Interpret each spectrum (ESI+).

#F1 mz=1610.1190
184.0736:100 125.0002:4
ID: Ion formula probably C90H160N2NaO16P2+. Observed at 548 s.

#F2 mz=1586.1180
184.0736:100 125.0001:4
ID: A weak lead: PC 36:4, C44H80NO8P, [2M+Na]+. This ion alone may not settle the call. Observed at 553 s.

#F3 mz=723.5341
91.0548:100[C7H7+] 67.0549:77[C5H7+] 93.0704:75[C7H9+] 79.0548:71[C6H7+] 131.0858:57[C10H11+] 105.0704:55[C8H9+] 117.0703:51[C9H9+] 81.0705:51[C6H9+] 119.0858:45[C9H11+] 95.0861:38[C7H11+] 107.0859:32[C8H11+] 145.1012:28[C11H13+] 133.1013:28[C10H13+] 129.0702:25[C10H9+] 143.0858:23[C11H11+] 184.0734:22[C9H12O4+•] 121.1016:19[C9H13+] 55.0550:18[C4H7+]
ID: Ion formula probably C42H76O7P+. This ion alone may not settle the call. Observed at 555 s.

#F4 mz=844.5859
184.0736:100[C5H15NO4P+] 86.0971:8[C5H12N+] 124.9999:3
ID: C49H83NO8P+; most likely C49H82NO8P as [M+H]+. No structure assigned. Class: Glycerophospholipids. Observed at 560 s.

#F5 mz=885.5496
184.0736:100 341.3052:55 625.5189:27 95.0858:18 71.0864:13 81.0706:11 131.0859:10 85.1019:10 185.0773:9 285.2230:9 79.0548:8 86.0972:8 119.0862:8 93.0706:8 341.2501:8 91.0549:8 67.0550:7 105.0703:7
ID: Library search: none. No confident formula. Fragments with one fitting formula: 131.0859 C10H11+, 119.0862 C9H11+, 105.0703 C8H9+, 95.0858 C7H11+, 93.0706 C7H9+, 91.0549 C7H7+, 86.0972 C5H12N+, 85.1019 C6H13+, 81.0706 C6H9+, 79.0548 C6H7+, 71.0864 C5H11+, 67.0550 C5H7+. Observed at 571 s.

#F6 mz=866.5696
725.5516:100 93.0704:36[C7H9+] 91.0548:33[C7H7+] 67.0550:31[C5H7+] 79.0549:31[C6H7+] 131.0858:28[C10H11+] 105.0704:27[C8H9+] 81.0705:27[C6H9+] 95.0862:25[C7H11+] 119.0860:23[C9H11+] 145.1013:17[C11H13+] 107.0858:17[C8H11+] 117.0703:16[C9H9+] 133.1015:15[C10H13+] 121.1015:15[C9H13+] 159.1176:11[C12H15+] 147.1164:10 109.1019:10[C8H13+]
ID: Composition C51H81NO8P+; not identified further. Class: Glycerophospholipids. Observed at 581 s.

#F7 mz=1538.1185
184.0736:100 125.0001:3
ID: Likely the lipid PC 34:2 (C42H80NO8P, [2M+Na]+). This ion alone may not settle the call. Observed at 584 s.

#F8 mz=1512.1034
184.0736:100[C5H15NO4P+] 806.5701:4 706.5378:3 125.0001:3
ID: [2M+H]+ of C42H78NO8P; a weak lead is PE-NMe(16:0/20:3(8Z,11Z,14Z)), CCCCCC=CCC=CCC=CCCCCCCC(=O)OC(COC(=O)CCCCCCCCCCCCCCC)COP(=O)(O)OCCNC or something close to it. Class: Glycerophospholipids. This ion alone may not settle the call. Observed at 589 s.

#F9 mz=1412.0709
184.0736:100[C5H15NO4P+] 706.5383:8
ID: Ion formula probably C76H153N2O16P2+. Observed at 590 s.

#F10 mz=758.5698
184.0736:100[C5H15NO4P+] 86.0971:6[C5H12N+] 125.0002:3
ID: Likely the lipid PC 34:2 (C42H80NO8P, [M+H]+). Observed at 597 s.

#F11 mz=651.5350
57.0706:100[C4H9+] 95.0861:90[C7H11+] 81.0705:78[C6H9+] 67.0550:77[C5H7+] 71.0862:76[C5H11+] 91.0548:71[C7H7+] 79.0549:59[C6H7+] 651.5348:58[precursor] 93.0704:56[C7H9+] 85.1018:51[C6H13+] 131.0857:51[C10H11+] 105.0705:49[C8H9+] 109.1017:45[C8H13+] 117.0703:41[C9H9+] 119.0862:39[C9H11+] 83.0863:30[C6H11+] 97.1018:29[C7H13+] 69.0706:28[C5H9+]
ID: Ion formula probably C43H71O4+. Observed at 599 s.

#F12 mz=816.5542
184.0736:100[C5H15NO4P+] 675.5358:20 86.0970:7[C5H12N+] 81.0704:7[C6H9+] 95.0863:6[C7H11+] 67.0550:6[C5H7+] 93.0704:5[C7H9+] 79.0549:4[C6H7+] 91.0547:4[C7H7+] 105.0705:4 125.0005:3 109.1017:3
ID: Composition C47H79NO8P+; not identified further. Class: Glycerophospholipids. This scan alone may not settle the call. Observed at 601 s.

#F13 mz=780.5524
184.0737:100 146.9820:21[C2H5NaO4P+] 86.0970:14[C5H12N+] 597.4865:12 575.5037:5 721.4739:4
ID: Ion formula probably C42H80NNaO8P+. Class: Glycerophospholipids. Observed at 602 s.

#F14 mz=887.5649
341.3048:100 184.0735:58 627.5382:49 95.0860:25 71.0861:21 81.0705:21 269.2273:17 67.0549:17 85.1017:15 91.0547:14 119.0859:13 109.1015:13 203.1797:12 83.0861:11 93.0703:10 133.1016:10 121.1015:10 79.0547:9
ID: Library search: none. No confident formula. Fragments with one fitting formula: 133.1016 C10H13+, 121.1015 C9H13+, 119.0859 C9H11+, 109.1015 C8H13+, 95.0860 C7H11+, 93.0703 C7H9+, 91.0547 C7H7+, 85.1017 C6H13+, 83.0861 C6H11+, 81.0705 C6H9+, 79.0547 C6H7+, 71.0861 C5H11+, 67.0549 C5H7+. Observed at 603 s.

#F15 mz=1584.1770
184.0736:100[C5H15NO4P+] 792.5906:6 125.0001:4
ID: Likely the lipid PC O-38:6 (C46H82NO7P, [2M+H]+). This ion alone may not settle the call. Observed at 608 s.

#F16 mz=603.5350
603.5355:100[precursor] 95.0860:89[C7H11+] 81.0705:84[C6H9+] 67.0549:60[C5H7+] 57.0706:57[C4H9+] 71.0862:50[C5H11+] 109.1017:43[C8H13+] 83.0862:34[C6H11+] 85.1017:32[C6H13+] 215.0366:30 123.1171:28[C9H15+] 97.1016:28[C7H13+] 69.0706:27[C5H9+] 93.0703:17[C7H9+] 55.0550:16[C4H7+] 121.1017:15[C9H13+] 263.2369:14 107.0859:13[C8H11+]
ID: C39H71O4+; most likely C39H72O5 as [M+H-H2O]+. No structure assigned. Class: Glycerolipids. Observed at 613 s.

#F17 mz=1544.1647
184.0737:100[C5H15NO4P+] 772.5861:8
ID: Ion formula probably C86H165N2O16P2+. Observed at 619 s.

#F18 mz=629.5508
629.5502:100[precursor] 95.0861:73[C7H11+] 57.0706:69[C4H9+] 81.0705:66[C6H9+] 71.0862:64[C5H11+] 93.0705:53[C7H9+] 214.9677:46 67.0550:44[C5H7+] 85.1018:43[C6H13+] 109.1017:38[C8H13+] 83.0862:33[C6H11+] 107.0859:32[C8H11+] 69.0706:30[C5H9+] 79.0548:28[C6H7+] 97.1017:27[C7H13+] 121.1015:26[C9H13+] 163.1483:20[C12H19+] 55.0550:17[C4H7+]
ID: Ion formula probably C41H73O4+. Observed at 625 s.

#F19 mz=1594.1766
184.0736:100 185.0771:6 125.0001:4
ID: Likely the lipid PC 36:2 (C44H84NO8P, [2M+Na]+). This ion alone may not settle the call. Observed at 627 s.

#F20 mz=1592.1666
184.0737:100[C5H15NO4P+] 834.6009:3 125.0001:3
ID: Ion formula probably C90H165N2O16P2+. Observed at 627 s.

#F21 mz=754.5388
327.2894:100 613.5203:88[C40H69O4+] 184.0737:76[C5H15NO4P+] 95.0861:33[C7H11+] 81.0706:33[C6H9+] 57.0707:31[C4H9+] 71.0863:28[C5H11+] 91.0549:22[C7H7+] 67.0550:20[C5H7+] 109.1020:19[C8H13+] 79.0549:18[C6H7+] 83.0861:17[C6H11+] 85.1019:17[C6H13+] 105.0706:17[C8H9+] 119.0861:16[C9H11+] 133.1018:13[C10H13+] 93.0705:12[C7H9+] 97.1019:11[C7H13+]
ID: Composition C42H77NO8P+; not identified further. Class: Glycerophospholipids. Observed at 631 s.

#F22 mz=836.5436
184.0736:100[C5H15NO4P+] 185.0771:8 86.0971:7[C5H12N+] 125.0000:3 651.5367:3
ID: C46H79NO10P+; most likely C46H78NO10P as [M+H]+. No structure assigned. Class: Glycerophospholipids. This scan alone may not settle the call. The spectrum may be mixed. Observed at 635 s.

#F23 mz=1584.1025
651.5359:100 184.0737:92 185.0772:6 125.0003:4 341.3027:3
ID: Ion formula probably C90H157N2O16P2+. This ion alone may not settle the call. Some main peaks are unassigned, so the spectrum may be mixed. Observed at 638 s.

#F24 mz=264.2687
264.2689:100[precursor] 82.0658:4[C5H8N+] 96.0813:1[C6H10N+]
ID: Composition C18H34N+; not identified further. Observed at 646 s.

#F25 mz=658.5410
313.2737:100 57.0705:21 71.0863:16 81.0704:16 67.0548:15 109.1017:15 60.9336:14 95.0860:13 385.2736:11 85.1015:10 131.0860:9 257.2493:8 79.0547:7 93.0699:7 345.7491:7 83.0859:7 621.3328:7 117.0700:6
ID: Composition C41H72NO5+; not identified further. Observed at 658 s.

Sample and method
Species: Danio rerio
MS platform: Thermo Q Exactive HF-X Orbitrap
Preparation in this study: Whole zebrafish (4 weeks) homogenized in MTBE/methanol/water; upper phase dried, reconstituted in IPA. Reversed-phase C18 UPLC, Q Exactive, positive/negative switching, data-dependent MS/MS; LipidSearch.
Study design: Lipidomics of skeletal muscle from zebrafish lacking Tango2, a gene mutated in human episodic rhabdomyolysis, compared with wild-type siblings. The study asks how Tango2 deficiency alters glycerolipid composition at the basal state.
Material: muscle
Method: reversed phase C18, positive/negative switching, lipidomics
Genotype: wild type
Time: 4 weeks
Data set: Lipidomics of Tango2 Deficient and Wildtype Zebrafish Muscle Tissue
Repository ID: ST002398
